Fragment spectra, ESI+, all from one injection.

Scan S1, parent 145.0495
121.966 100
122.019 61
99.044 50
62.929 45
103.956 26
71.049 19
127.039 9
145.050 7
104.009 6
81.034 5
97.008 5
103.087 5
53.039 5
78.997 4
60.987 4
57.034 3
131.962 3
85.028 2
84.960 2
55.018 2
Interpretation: The ion is C6H9O4+. Some main peaks are unassigned, so the spectrum may be mixed. Retention 91 s.

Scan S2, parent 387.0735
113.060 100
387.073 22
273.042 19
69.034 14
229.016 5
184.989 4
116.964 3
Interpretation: Fragments with one fitting formula: 113.060 C6H9O2+, 69.034 C4H5O+. Candidate ion formulas, none certain: C14H22NaO7P2+ 0.20. Retention 91 s.

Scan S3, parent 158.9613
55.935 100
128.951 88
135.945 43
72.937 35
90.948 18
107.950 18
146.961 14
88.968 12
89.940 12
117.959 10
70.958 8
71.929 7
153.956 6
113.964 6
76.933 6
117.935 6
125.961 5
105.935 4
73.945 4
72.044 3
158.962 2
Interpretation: Likely inorganic or metal-containing ion. Retention 92 s.

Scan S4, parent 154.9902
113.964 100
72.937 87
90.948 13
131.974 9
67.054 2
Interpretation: Likely inorganic or metal-containing ion. Retention 93 s.

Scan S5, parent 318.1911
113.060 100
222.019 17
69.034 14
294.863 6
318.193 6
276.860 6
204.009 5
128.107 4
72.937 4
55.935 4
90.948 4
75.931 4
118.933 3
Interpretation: Ion formula probably C15H28NO6+. Retention 93 s.
Assigned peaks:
- m/z 318.193 C15H28NO6+ (precursor)
- m/z 113.060 C6H9O2+
- m/z 69.034 C4H5O+

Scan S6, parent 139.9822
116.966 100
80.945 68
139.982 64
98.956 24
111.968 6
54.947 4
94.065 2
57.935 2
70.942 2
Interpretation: Likely inorganic or metal-containing ion. Retention 94 s.

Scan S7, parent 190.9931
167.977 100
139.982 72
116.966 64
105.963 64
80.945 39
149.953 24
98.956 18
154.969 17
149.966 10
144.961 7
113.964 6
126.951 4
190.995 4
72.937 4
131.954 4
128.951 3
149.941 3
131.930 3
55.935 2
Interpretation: Likely inorganic or metal-containing ion. Retention 94 s.

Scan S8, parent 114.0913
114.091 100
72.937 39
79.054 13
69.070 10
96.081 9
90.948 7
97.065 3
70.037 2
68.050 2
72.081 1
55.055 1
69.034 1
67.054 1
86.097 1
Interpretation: [M+H]+ of C6H11NO; best candidate, uncertain: Caprolactam, OC1=NCCCCC1. Retention 94 s.

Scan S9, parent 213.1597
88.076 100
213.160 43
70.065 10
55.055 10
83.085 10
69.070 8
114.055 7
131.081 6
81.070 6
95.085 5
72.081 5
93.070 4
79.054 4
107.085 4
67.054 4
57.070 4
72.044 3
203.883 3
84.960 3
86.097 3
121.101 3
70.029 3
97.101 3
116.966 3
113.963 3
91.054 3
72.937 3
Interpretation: Ion C11H21N2O2+, likely [M+H]+ of C11H20N2O2; structure open. Retention 94 s.
Assigned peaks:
- m/z 213.160 C11H21N2O2+ (precursor)
- m/z 131.081 C5H11N2O2+ (C6H10 lost)
- m/z 114.055 C5H8NO2+ (C6H13N lost)
- m/z 107.085 C8H11+
- m/z 95.085 C7H11+
- m/z 93.070 C7H9+
- m/z 88.076 C4H10NO+
- m/z 83.085 C6H11+
- m/z 81.070 C6H9+
- m/z 79.054 C6H7+
- m/z 72.081 C4H10N+
- m/z 70.065 C4H8N+
- m/z 69.070 C5H9+
- m/z 55.055 C4H7+

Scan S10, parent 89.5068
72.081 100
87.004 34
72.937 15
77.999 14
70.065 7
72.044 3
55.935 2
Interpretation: No confident match or formula. Retention 94 s.

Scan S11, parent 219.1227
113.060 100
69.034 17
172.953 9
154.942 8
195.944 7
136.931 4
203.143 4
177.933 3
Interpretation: Ion C10H19O5+, likely [M+H]+ of C10H18O5; structure open. This scan alone may not settle the call. Retention 95 s.
Assigned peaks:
- m/z 113.060 C6H9O2+
- m/z 69.034 C4H5O+

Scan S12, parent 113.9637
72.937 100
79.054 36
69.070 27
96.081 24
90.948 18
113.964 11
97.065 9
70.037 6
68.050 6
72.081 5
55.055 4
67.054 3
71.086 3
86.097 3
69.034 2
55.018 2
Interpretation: Probably not a sample metabolite as such: iron adduct ion, FeC2H4NO+. Retention 95 s.

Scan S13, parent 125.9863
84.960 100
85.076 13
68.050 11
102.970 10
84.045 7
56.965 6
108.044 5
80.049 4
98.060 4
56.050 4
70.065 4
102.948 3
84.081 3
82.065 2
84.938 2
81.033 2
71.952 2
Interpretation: Probably not a sample metabolite as such: calcium adduct ion, CaC3H4NO2+. Retention 95 s.

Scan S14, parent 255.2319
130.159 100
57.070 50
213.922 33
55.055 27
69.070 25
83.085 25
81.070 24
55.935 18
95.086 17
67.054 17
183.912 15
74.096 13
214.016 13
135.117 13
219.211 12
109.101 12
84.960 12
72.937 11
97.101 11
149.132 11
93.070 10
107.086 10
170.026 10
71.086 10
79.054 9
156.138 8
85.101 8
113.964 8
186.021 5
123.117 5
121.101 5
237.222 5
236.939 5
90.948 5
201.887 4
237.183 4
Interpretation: The ion is C16H31O2+. Likely class: Fatty Acyls. Retention 96 s.
Assigned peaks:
- m/z 237.222 C16H29O+ (H2O lost)
- m/z 219.211 C16H27+ (2 H2O lost)
- m/z 135.117 C10H15+
- m/z 123.117 C9H15+
- m/z 121.101 C9H13+
- m/z 109.101 C8H13+
- m/z 107.086 C8H11+
- m/z 97.101 C7H13+
- m/z 95.086 C7H11+
- m/z 93.070 C7H9+
- m/z 85.101 C6H13+
- m/z 83.085 C6H11+
- m/z 81.070 C6H9+
- m/z 79.054 C6H7+
- m/z 71.086 C5H11+
- m/z 69.070 C5H9+
- m/z 67.054 C5H7+
- m/z 57.070 C4H9+
- m/z 55.055 C4H7+

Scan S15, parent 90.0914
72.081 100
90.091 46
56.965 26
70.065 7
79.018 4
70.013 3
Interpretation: [M+H]+ of C4H11NO; a weak lead is Dimethylethanolamine, CN(C)CCO or something close to it. Likely class: Organonitrogen compounds. Retention 96 s.
Possible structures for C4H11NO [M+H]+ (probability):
- 0.49 Dimethylethanolamine, CN(C)CCO
- 0.51 something else
Assigned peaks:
- m/z 90.091 C4H12NO+ (precursor)
- m/z 72.081 C4H10N+ (H2O lost)

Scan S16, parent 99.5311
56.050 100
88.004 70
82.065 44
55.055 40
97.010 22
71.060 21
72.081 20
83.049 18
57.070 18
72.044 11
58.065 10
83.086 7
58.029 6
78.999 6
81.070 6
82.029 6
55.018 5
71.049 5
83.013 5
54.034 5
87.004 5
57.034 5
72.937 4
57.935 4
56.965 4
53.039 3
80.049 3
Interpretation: No annotation. Retention 96 s.

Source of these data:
Instrument: Q Exactive
Study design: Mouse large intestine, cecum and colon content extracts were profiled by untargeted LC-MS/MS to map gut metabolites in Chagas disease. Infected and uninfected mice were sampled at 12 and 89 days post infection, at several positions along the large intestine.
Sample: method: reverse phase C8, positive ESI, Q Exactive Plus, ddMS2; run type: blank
Data set: Mice GIMap Large-Intestine Positive
